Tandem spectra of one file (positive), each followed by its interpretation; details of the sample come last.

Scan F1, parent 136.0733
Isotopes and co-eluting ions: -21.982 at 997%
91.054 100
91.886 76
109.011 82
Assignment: Ion formula C6H11NNaO+; adduct and structure open. Another ion of the same compound would help confirm this. RT = 804 s CE 35.

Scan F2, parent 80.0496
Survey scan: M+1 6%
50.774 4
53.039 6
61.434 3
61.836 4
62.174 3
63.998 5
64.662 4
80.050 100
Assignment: Best ion formula, uncertain: C5H6N+. RT = 802 s CE 35.

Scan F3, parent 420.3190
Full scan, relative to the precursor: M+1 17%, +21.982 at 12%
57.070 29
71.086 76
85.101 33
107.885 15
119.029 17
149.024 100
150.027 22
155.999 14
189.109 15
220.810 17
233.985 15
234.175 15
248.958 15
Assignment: [M+H]+ of C26H42O4; a weak lead is Diisononyl phthalate, CC(C)CCCCCCOC(=O)c1ccccc1C(=O)OCCCCCCC(C)C or something close to it. What was isolated is the M+1 isotope of that ion. Confidence 0.54. RT = 814 s CE 35.

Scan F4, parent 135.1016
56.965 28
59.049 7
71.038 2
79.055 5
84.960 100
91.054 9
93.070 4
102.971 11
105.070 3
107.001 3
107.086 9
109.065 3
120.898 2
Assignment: Best ion formula, uncertain: C6H15O3+. Some main peaks are unassigned, so the spectrum may be mixed. The spectrum may be mixed. RT = 818 s CE 35.

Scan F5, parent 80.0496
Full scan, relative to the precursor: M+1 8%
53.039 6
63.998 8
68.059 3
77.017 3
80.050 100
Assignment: Best ion formula, uncertain: C5H6N+. RT = 807 s CE 35.

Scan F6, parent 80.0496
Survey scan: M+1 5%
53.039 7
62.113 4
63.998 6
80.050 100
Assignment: Best ion formula, uncertain: C5H6N+. RT = 818 s CE 35.

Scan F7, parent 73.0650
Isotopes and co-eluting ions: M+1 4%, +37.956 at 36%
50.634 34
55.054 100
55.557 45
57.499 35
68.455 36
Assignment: Ion formula C4H9O+; adduct and structure open. A better scan would help confirm this. Some main peaks are unassigned, so the spectrum may be mixed. RT = 811 s CE 35.

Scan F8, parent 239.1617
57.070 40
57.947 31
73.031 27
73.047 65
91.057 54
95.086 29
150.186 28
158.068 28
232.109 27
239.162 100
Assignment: Reads as siloxane background ion. A better scan would help confirm this. Confidence 0.93. The spectrum may be mixed. RT = 811 s CE 35.

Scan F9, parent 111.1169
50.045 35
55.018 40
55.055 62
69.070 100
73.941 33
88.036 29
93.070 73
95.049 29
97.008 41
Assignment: Ion formula C8H15+; adduct and structure open. A better scan would help confirm this. The spectrum may be mixed. RT = 812 s CE 35.

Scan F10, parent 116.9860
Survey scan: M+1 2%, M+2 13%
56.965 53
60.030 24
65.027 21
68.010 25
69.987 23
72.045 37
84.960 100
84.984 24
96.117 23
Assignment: Reads as inorganic or metal-containing ion. Confidence 0.80. RT = 817 s CE 35.

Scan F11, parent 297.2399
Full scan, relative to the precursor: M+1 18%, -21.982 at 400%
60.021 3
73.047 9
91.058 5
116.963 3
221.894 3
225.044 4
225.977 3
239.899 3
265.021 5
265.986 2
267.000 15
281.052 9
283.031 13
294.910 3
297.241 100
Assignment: Ion formula C16H34NaO3+; adduct and structure open. Another ion of the same compound would help confirm this. RT = 808 s CE 35.

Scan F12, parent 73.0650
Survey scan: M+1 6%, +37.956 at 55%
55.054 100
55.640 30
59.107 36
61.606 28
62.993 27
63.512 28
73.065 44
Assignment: Ion formula C4H9O+; adduct and structure open. A better scan would help confirm this. Some main peaks are unassigned, so the spectrum may be mixed. RT = 816 s CE 35.

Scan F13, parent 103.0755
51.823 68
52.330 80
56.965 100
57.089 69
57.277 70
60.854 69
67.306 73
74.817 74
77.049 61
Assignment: C5H11O2+; most likely C5H10O2 as [M+H]+. No structure assigned. Some main peaks are unassigned, so the spectrum may be mixed. The spectrum may be mixed. RT = 809 s CE 35.

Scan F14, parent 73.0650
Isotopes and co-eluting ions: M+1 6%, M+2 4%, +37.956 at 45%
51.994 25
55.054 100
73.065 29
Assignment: C4H9O+; most likely C4H8O as [M+H]+. No structure assigned. Class: Organooxygen compounds. A better scan would help confirm this. Confidence 0.89. RT = 800 s CE 35.
Possible structures for C4H8O [M+H]+ (probability): Butanone, CCC(C)=O: 0.29; 2-methylpropanal, CC(C)C=O: 0.08; 3-Buten-1-ol, C=CCCO: 0.06; Cyclobutanol, OC1CCC1: 0.05; other: 0.52
Assigned peaks: 55.054: C4H7+ (H2O lost); 73.065: C4H9O+ (precursor)

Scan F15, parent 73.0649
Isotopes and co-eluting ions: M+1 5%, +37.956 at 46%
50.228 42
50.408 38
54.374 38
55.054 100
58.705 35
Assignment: Ion formula C4H9O+; adduct and structure open. A better scan would help confirm this. Some main peaks are unassigned, so the spectrum may be mixed. RT = 805 s CE 35.

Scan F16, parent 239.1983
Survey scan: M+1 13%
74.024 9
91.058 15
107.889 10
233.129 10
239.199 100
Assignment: Reads as siloxane background ion. A better scan would help confirm this. Confidence 0.93. RT = 802 s CE 35.

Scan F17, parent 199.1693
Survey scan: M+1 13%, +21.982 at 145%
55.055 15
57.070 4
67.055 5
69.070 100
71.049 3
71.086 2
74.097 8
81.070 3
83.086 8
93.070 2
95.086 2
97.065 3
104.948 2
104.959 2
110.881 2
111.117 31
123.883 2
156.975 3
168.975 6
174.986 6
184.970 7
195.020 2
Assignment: C12H23O2+; most likely C12H22O2 as [M+H]+. No structure assigned. Confidence 0.87. RT = 803 s CE 35.
Assigned peaks: 55.055: C4H7+; 57.070: C4H9+; 67.055: C5H7+; 69.070: C5H9+; 83.086: C6H11+; 111.117: C8H15+ (C4H8O2 lost)

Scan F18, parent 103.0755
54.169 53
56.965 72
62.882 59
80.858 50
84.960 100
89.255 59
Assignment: Best ion formula, uncertain: C5H11O2+. A better scan would help confirm this. Some main peaks are unassigned, so the spectrum may be mixed. The spectrum may be mixed. RT = 804 s CE 35.

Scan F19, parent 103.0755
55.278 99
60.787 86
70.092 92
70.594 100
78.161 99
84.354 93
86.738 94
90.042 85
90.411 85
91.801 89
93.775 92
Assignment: Best ion formula, uncertain: C5H11O2+. A better scan would help confirm this. Some main peaks are unassigned, so the spectrum may be mixed. The spectrum may be mixed. RT = 816 s CE 35.

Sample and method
Source: Vibrio cholerae
Instrument: Thermo Fusion Orbitrap
Method: rp pos
Strain: N16961 background
Material: bacterial cells
Run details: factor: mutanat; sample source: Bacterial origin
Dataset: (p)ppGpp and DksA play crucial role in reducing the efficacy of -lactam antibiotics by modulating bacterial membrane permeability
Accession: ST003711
